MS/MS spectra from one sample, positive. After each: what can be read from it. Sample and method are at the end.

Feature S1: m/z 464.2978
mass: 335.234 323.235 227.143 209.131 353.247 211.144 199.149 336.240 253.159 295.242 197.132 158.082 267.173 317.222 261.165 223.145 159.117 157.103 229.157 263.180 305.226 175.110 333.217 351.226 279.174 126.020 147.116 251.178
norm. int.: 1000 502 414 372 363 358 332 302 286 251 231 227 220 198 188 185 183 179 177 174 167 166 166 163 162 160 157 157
annotation: [C24H31O+] [C23H31O+] [C16H19O+] [C16H17+] [C24H33O2+] - [C15H19+] [C16H34NO6+] [C18H21O+] [C22H31+] [C15H17+] [C7H12NO3+] - - - [C17H19+] [C12H15+] - [C16H21O+] - [C23H29+] [C12H15O+] [C24H29O+] - - [C5H4NO3+] [C11H15+] [C19H23+]
Annotation: C26H42NO6+; most likely C26H41NO6 as [M+H]+. No structure assigned. Likely class: Steroids and steroid derivatives. Confidence 0.85. Elutes at 259 s.
Ranked candidates for C26H41NO6 [M+H]+: 49% 7-oxo-glycodeoxycholate, CC(CCC(=O)NCC(=O)O)C1CCC2C3C(=O)CC4CC(O)CCC4(C)C3CC(O)C12C | 51% not listed

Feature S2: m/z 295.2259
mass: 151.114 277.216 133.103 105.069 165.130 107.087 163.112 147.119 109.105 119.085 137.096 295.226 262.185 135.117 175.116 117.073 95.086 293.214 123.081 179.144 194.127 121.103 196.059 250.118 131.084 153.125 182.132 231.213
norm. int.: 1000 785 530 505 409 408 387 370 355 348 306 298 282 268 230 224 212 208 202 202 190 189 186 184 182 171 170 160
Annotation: Tentative composition C18H31O3+. Elutes at 265 s.

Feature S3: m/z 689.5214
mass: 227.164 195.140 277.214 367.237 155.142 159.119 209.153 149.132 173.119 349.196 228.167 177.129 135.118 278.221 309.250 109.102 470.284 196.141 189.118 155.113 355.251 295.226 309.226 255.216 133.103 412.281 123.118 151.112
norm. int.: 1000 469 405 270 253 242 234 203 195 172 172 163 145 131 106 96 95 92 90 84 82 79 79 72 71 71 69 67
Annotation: By mass alone: 135.118 C10H15+, 123.118 C9H15+, 109.102 C8H13+. Elutes at 299 s.

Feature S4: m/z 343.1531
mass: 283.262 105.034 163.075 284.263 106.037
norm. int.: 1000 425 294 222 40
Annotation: Tentative composition C20H23O5+. Some main peaks are unassigned, so the spectrum may be mixed. Elutes at 372 s.

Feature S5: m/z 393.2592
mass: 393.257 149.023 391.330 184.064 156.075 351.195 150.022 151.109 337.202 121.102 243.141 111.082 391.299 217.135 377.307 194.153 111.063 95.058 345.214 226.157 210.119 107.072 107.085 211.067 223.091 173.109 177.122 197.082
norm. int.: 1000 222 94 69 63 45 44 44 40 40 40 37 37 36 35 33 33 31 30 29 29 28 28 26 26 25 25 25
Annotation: By mass alone: 121.102 C9H13+, 111.082 C7H11O+. Elutes at 341 s.

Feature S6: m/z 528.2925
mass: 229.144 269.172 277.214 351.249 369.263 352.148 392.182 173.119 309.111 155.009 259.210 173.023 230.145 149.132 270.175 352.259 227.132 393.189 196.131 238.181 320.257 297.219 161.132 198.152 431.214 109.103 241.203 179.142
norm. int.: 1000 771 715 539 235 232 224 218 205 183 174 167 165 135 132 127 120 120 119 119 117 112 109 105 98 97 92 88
annotation: [C12H21O4+] [C15H25O4+] [C18H29O2+] [C21H35O4+] [C21H37O5+] [C14H27NO7P+] - - [C12H22O7P+] [C3H8O5P+] - - - [C11H17+] - [C17H39NO4P+] - [C14H34O10P+] [C11H18NO2+] [C14H24NO2+] [C20H34NO2+] - [C12H17+] - - - - [C12H19O+]
Annotation: Tentative composition C23H47NO10P+. Confidence 0.69. Elutes at 228 s.

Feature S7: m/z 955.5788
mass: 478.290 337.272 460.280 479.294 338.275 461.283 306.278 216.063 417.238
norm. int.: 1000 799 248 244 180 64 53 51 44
annotation: - - - - - - [C20H36NO+] - -
Annotation: Tentative composition C46H89N2O14P2+. Likely class: Glycerophospholipids. Confidence 0.82. Elutes at 341 s.

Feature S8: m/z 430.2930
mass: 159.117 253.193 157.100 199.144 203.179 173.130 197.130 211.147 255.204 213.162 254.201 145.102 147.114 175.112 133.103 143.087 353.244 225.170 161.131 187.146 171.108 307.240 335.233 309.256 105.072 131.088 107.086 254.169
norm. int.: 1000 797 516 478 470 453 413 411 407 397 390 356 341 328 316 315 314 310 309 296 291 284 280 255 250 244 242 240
annotation: [C12H15+] [C19H25+] [C12H13+] - [C15H23+] [C13H17+] - [C16H19+] - [C16H21+] - [C11H13+] - [C12H15O+] [C10H13+] [C11H11+] [C24H33O2+ (C2H7NO2 lost)] - [C12H17+] [C14H19+] - [C23H31+] [C24H31O+ (C2H9NO3 lost)] [C23H33+] - - [C8H11+] -
Annotation: Tentative composition C26H40NO4+. Confidence 0.80. Elutes at 278 s.

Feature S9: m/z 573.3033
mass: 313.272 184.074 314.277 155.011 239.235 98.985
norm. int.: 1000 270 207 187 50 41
annotation: [C19H37O3+] - - - [C16H31O+] [H4O4P+]
Annotation: Likely the lipid LPI 16:0 (C25H49O12P, [M+H]+). Confidence 0.88. Elutes at 360 s.

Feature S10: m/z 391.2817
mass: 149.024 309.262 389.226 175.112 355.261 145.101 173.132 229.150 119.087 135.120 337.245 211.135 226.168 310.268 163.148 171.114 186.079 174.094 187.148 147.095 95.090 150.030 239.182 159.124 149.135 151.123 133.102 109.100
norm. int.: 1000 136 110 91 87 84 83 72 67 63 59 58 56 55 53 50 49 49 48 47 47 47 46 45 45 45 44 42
annotation: [C8H5O3+] - - [C12H15O+] [C24H35O2+ (2 H2O lost)] [C11H13+] [C13H17+] - [C9H11+] - - [C12H19O3+] - - [C12H19+] - - - [C14H19+] - - - - - - - [C10H13+] [C8H13+]
Annotation: Tentative composition C24H39O4+. Confidence 0.66. Elutes at 322 s.

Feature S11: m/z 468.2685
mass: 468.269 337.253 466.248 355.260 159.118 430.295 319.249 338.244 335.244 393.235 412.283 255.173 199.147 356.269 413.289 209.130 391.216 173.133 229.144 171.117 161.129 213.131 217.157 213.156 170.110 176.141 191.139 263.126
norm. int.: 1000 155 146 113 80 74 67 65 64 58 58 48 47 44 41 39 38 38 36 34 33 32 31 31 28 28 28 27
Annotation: Mass differences fit C2H5NO2 to 393.235. Elutes at 289 s.

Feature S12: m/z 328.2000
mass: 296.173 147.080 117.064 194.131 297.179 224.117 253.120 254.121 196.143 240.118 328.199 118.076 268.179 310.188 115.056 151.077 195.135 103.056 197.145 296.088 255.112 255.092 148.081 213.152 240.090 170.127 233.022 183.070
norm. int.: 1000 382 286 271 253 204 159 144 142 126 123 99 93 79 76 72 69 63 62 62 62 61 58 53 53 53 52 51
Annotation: Mass differences fit CH4O to 296.173. By mass alone: 117.064 C4H9N2O2+. Elutes at 271 s.

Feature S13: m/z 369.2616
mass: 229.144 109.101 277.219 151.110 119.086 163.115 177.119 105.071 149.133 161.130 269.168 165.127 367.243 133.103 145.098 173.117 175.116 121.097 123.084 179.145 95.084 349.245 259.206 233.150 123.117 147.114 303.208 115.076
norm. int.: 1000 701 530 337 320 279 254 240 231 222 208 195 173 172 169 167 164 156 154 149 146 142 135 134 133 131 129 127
annotation: [C12H21O4+] [C8H13+] [C18H29O2+ (C3H8O3 lost)] [C10H15O+] [C9H11+] - - [C8H9+] [C11H17+] - - [C11H17O+] - - - [C9H17O3+] - - - - [C7H11+] - [C18H27O+] - [C9H15+] - - [C6H11O2+]
Annotation: Tentative composition C21H37O5+. Confidence 0.66. Elutes at 310 s.
Ranked candidates for C21H36O5 [M+H]+: 26% Beta-Cortol, CC12CCC(O)CC1CCC1C2C(O)CC2(C)C1CCC2(O)C(O)CO | 74% not listed

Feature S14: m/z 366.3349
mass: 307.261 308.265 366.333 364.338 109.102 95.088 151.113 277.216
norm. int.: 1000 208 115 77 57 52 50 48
annotation: [C20H35O2+ (C3H9N lost)] - [precursor] - [C8H13+] - - -
Annotation: C23H44NO2+; most likely C23H44NO2 as [M]+. No structure assigned. Confidence 0.88. Elutes at 358 s.

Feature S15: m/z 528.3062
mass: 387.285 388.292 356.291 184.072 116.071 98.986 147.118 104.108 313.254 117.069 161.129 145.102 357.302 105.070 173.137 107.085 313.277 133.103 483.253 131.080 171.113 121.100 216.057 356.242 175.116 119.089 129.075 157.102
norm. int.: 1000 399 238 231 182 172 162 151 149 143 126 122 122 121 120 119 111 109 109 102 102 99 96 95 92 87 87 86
annotation: [C25H39O3+] - - [C5H15NO4P+] [C5H10NO2+] - [C11H15+] [C5H14NO+] [C22H33O+] [C9H9+] - [C11H13+] - [C8H9+] - [C8H11+] - - [C25H40O7P+ (C2H7N lost)] - - [C9H13+] - - - - - [C12H13+]
Annotation: Tentative composition C27H47NO7P+. Confidence 0.58. Elutes at 353 s.

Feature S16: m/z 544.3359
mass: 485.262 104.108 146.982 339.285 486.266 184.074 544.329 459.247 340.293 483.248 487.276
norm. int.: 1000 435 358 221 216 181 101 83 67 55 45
annotation: [C23H43NaO7P+ (C3H9N lost)] [C5H14NO+] [C2H5NaO4P+] - - - - [C21H41NaO7P+ (C5H11N lost)] - - [C23H45NaO7P+ (C3H7N lost)]
Annotation: C26H52NNaO7P+; most likely C26H52NO7P as [M+Na]+. No structure assigned. Confidence 0.90. Elutes at 363 s.

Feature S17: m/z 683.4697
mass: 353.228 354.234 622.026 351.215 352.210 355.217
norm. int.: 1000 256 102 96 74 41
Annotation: Tentative composition C36H68NaO10+. Confidence 0.52. Elutes at 268 s.

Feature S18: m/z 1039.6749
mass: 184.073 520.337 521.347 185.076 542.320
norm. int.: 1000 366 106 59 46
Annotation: Tentative composition C52H101N2O14P2+. Confidence 0.78. Elutes at 340 s.

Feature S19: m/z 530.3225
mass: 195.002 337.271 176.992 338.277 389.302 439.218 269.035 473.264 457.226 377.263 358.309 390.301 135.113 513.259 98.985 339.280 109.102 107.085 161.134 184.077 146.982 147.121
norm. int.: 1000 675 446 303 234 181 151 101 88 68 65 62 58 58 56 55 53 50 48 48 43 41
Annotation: The ion is C27H49NO7P+. A better scan would help confirm this. Elutes at 367 s.

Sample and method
Source given for the study: animalia
Instrument: maXis
Preparation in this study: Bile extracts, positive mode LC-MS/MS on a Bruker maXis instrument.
Material: bile
Method: positive mode LC-MS/MS, maXis
Dataset: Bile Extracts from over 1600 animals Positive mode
